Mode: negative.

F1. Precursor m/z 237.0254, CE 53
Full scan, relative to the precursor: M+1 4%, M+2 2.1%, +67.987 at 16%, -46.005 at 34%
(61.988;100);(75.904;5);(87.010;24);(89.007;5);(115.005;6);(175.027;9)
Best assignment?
Ion formula probably C7H9O9-. Another ion of the same compound would help confirm this. Much of the strong signal is not assigned to this ion. Elutes at 7.5 min.

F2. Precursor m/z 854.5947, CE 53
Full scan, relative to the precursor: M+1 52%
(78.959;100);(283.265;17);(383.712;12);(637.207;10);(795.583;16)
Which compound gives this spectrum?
Ion formula probably C47H85NO10P-. A better scan would help confirm this. (p = 0.71). Elutes at 8.1 min.
Peak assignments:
- 283.265 = C18H35O2-
- 78.959 = O3P-

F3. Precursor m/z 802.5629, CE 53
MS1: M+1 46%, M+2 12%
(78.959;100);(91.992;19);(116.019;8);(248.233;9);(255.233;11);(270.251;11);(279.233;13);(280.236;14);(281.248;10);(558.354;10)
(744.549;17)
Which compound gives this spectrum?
C43H81NO10P-; most likely C42H80NO8P as [M+HCOO]-. No structure assigned. Class: Glycerophospholipids. A better scan would help confirm this. (p = 0.80). Elutes at 8.3 min.
Peak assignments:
- 281.248 = C18H33O2-
- 279.233 = C18H31O2-
- 255.233 = C16H31O2-
- 78.959 = O3P-

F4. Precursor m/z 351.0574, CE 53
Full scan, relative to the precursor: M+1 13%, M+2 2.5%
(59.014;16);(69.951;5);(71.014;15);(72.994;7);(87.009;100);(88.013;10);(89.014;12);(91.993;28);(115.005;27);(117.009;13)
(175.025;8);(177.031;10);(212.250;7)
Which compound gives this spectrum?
Ion formula probably C12H15O12-. (p = 0.72). Elutes at 7.8 min.
Peak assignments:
- 175.025 = C6H7O6-
- 87.009 = C3H3O3-
- 72.994 = C2HO3-
- 71.014 = C3H3O2-
- 59.014 = C2H3O2-
Possible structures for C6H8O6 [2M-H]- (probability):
- 11% Ascorbic acid, O=C1OC(C(O)CO)C(O)=C1O
- 6% 2-oxopropanoyl 2,3-dihydroxypropanoate, CC(=O)C(=O)OC(=O)C(O)CO
- 4% 5-dehydro-4-deoxy-glucuronic acid, O=CC(O)C(O)CC(=O)C(=O)O
- 3% 4,5,6-trihydroxy-2,3-dioxohexanal, O=CC(=O)C(=O)C(O)C(O)CO (in silico)
- 76% something else

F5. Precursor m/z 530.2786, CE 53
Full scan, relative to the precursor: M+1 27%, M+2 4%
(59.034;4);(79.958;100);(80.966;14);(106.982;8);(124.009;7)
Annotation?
C26H44NO8S-; most likely C26H45NO8S as [M-H]-. No structure assigned. Class: Steroids and steroid derivatives. (p = 0.83). Elutes at 7.6 min.
Peak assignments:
- 80.966 = HO3S-

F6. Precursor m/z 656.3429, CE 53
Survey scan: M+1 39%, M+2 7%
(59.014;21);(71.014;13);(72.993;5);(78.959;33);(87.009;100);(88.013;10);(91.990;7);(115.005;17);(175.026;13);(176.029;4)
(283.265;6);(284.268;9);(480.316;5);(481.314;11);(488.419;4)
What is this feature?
By mass alone: 71.014 C3H3O2-, 59.014 C2H3O2-. Formula: undetermined. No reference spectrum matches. Elutes at 7.8 min.

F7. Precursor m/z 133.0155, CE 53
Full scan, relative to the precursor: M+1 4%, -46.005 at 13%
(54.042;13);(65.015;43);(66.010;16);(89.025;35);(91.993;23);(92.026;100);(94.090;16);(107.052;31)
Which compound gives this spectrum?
Ion formula probably C5HN4O-. Much of the strong signal is not assigned to this ion. Elutes at 8.5 min.

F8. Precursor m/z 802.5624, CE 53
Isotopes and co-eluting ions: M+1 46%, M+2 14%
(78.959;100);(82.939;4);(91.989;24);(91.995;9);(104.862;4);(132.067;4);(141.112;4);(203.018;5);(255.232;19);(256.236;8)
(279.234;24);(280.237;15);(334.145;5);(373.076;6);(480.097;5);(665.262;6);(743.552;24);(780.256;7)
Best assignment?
C43H81NO10P-; most likely C42H80NO8P as [M+HCOO]-. No structure assigned. Class: Glycerophospholipids. A better scan would help confirm this. (p = 0.83). Elutes at 8.2 min.
Peak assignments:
- 334.145 = C21H20NO3-
- 279.234 = C18H31O2-
- 255.232 = C16H31O2-
- 132.067 = C5H10NO3-
- 78.959 = O3P-

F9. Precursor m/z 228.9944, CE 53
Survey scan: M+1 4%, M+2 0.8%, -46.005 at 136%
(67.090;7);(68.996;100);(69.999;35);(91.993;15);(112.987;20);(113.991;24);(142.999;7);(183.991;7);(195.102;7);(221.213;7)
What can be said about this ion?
The ion is C4H3F6O4-. Class: Organooxygen compounds. A better scan would help confirm this. (p = 0.97). Elutes at 7.5 min.
Peak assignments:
- 68.996 = CF3-

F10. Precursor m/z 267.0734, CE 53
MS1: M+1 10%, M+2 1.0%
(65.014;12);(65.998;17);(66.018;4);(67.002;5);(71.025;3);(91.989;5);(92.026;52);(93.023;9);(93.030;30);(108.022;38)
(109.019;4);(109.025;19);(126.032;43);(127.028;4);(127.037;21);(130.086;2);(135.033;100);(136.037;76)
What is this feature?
Likely Inosine, O=c1nc[nH]c2c1ncn2C1OC(CO)C(O)C1O (C10H12N4O5, [M-H]-). (p = 0.72). Elutes at 7.3 min.
Peak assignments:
- 135.033 = C7H5NO2-•
- 126.032 = C6H6O3-•
- 108.022 = C6H4O2-•
- 92.026 = C4H2N3-
- 65.998 = C3NO-
- 65.014 = C3HN2-
Possible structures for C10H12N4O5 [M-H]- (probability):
- 72% Inosine, O=c1nc[nH]c2c1ncn2C1OC(CO)C(O)C1O
- 4% 2-(hydroxymethyl)-5-(7H-purin-6-yloxy)oxolane-3,4-diol, OCC1OC(Oc2ncnc3nc[nH]c23)C(O)C1O
- 24% something else

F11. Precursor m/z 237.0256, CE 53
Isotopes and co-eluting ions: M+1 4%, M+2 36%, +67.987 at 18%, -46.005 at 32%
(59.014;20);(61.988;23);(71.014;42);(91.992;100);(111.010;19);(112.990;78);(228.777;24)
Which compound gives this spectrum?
Ion formula probably C7H9O9-. Another ion of the same compound would help confirm this. Elutes at 7.8 min.

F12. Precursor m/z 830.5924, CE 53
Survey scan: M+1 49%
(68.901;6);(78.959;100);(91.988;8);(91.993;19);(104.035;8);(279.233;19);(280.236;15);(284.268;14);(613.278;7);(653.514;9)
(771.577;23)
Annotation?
Tentatively the lipid PC 36:2 (C44H84NO8P, [M+HCOO]-). (p = 0.64). Elutes at 8.2 min.
Peak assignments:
- 279.233 = C18H31O2-
- 104.035 = C3H6NO3-
- 78.959 = O3P-

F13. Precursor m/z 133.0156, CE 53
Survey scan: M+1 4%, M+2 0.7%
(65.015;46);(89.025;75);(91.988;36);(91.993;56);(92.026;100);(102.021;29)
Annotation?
Ion formula probably C5HN4O-. A better scan would help confirm this. Much of the strong signal is not assigned to this ion. Elutes at 7.4 min.

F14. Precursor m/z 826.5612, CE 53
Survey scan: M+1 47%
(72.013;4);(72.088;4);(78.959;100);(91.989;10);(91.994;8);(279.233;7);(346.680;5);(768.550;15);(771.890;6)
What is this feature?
Ion formula probably C45H81NO10P-. A better scan would help confirm this. (p = 0.69). Elutes at 8.2 min.
Peak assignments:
- 279.233 = C18H31O2-
- 78.959 = O3P-

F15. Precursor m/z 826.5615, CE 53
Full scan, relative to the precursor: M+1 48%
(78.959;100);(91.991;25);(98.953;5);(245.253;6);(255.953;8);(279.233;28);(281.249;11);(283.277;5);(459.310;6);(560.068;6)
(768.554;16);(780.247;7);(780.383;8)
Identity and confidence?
Ion formula probably C45H81NO10P-. A better scan would help confirm this. (p = 0.69). Elutes at 8.2 min.
Peak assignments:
- 768.554 = C43H79NO8P- loss of C2H2O2
- 459.310 = C21H48O8P-
- 281.249 = C18H33O2-
- 279.233 = C18H31O2-
- 78.959 = O3P-

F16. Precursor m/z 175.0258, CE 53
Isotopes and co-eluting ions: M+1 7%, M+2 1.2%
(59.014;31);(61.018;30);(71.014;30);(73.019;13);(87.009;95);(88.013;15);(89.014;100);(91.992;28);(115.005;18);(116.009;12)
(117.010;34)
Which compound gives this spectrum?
Ion formula probably C6H7O6-. Much of the strong signal is not assigned to this ion. Elutes at 7.8 min.

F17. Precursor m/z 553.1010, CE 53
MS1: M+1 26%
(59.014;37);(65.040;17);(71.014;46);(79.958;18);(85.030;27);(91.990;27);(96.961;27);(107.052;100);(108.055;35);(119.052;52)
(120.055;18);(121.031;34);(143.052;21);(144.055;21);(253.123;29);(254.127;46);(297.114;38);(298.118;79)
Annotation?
Ion formula probably C24H25O13S-. Elutes at 7.5 min.

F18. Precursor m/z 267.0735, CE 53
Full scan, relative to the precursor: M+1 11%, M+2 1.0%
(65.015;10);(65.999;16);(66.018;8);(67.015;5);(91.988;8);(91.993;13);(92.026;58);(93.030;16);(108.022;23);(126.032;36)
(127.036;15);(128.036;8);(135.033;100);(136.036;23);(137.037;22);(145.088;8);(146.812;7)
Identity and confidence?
Likely Inosine, O=c1nc[nH]c2c1ncn2C1OC(CO)C(O)C1O (C10H12N4O5, [M-H]-). Class: Purine nucleosides. (p = 0.71). Elutes at 7.4 min.
Peak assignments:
- 135.033 = C7H5NO2-•
- 126.032 = C6H6O3-•
- 108.022 = C6H4O2-•
- 92.026 = C4H2N3-
- 65.999 = C3NO-
- 65.015 = C3HN2-
Possible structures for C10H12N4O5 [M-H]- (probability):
- 71% Inosine, O=c1nc[nH]c2c1ncn2C1OC(CO)C(O)C1O
- 4% 2-(hydroxymethyl)-5-(7H-purin-6-yloxy)oxolane-3,4-diol, OCC1OC(Oc2ncnc3nc[nH]c23)C(O)C1O
- 25% something else

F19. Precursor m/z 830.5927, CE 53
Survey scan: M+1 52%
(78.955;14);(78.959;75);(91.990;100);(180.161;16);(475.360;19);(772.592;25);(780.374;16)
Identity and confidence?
Ion formula probably C45H85NO10P-. A better scan would help confirm this. (p = 0.80). Elutes at 8.4 min.
Peak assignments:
- 78.959 = O3P-

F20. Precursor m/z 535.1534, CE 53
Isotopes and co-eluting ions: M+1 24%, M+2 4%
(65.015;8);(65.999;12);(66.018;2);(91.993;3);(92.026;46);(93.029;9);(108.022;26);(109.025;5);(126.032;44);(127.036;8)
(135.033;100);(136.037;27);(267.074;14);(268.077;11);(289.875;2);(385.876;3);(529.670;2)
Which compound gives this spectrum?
Ion formula probably C20H23N8O10-. (p = 0.90). Elutes at 7.4 min.
Peak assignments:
- 267.074 = C10H11N4O5-
- 135.033 = C7H5NO2-•
- 126.032 = C6H6O3-•
- 108.022 = C6H4O2-•
- 92.026 = C4H2N3-
- 65.999 = C3NO-
- 65.015 = C3HN2-
Possible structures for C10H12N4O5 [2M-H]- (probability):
- 30% Inosine, O=c1nc[nH]c2c1ncn2C1OC(CO)C(O)C1O
- 70% something else

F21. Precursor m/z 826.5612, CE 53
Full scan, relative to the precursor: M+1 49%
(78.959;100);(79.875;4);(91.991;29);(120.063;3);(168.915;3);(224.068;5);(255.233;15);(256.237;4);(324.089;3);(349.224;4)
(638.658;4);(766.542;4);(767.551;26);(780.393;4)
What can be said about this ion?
Ion formula probably C45H81NO10P-. A better scan would help confirm this. (p = 0.69). Elutes at 8.1 min.
Peak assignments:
- 766.542 = C43H77NO8P- loss of C2H4O2
- 349.224 = C17H33O7-
- 255.233 = C16H31O2-
- 78.959 = O3P-

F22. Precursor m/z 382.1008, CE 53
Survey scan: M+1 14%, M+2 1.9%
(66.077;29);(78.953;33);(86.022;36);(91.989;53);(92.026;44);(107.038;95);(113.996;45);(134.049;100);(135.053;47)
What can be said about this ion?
Ion formula probably C14H16N5O8-. (p = 0.71). Elutes at 8.2 min.
Peak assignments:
- 134.049 = C7H6N2O-•
- 113.996 = C4H2O4-•
- 107.038 = C6H5NO-•
- 92.026 = C4H2N3-

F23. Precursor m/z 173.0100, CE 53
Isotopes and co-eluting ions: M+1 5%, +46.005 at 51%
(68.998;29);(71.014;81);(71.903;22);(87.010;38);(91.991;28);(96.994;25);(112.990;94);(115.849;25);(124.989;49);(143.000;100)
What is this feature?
The ion is C6H5O6-. Elutes at 7.3 min.

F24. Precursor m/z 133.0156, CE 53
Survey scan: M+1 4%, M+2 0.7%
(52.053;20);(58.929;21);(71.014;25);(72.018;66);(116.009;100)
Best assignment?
Ion formula probably C5HN4O-. A better scan would help confirm this. Much of the strong signal is not assigned to this ion. Elutes at 7.5 min.

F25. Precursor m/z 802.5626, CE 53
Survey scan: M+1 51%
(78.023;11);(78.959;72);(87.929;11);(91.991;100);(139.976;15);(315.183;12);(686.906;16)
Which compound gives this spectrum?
C43H81NO10P-; most likely C42H80NO8P as [M+HCOO]-. No structure assigned. Class: Glycerophospholipids. A better scan would help confirm this. (p = 0.80). Elutes at 8.4 min.
Peak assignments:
- 315.183 = C19H25NO3-•
- 139.976 = CH3NO5P-
- 78.959 = O3P-

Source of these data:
Sample origin: Mus musculus
Mass spectrometer: Thermo Q Exactive Orbitrap
Study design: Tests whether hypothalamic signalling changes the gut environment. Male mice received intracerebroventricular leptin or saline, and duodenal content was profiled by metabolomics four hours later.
This injection: time: 4 h after injection; dose: 3 µg per mouse; treatment: intracerebroventricular leptin; material: duodenum intestinal content; chromatography: HILIC; Merck SeQuant ZIC-HILIC (150 x 2.1 mm, 5 µm)
Title: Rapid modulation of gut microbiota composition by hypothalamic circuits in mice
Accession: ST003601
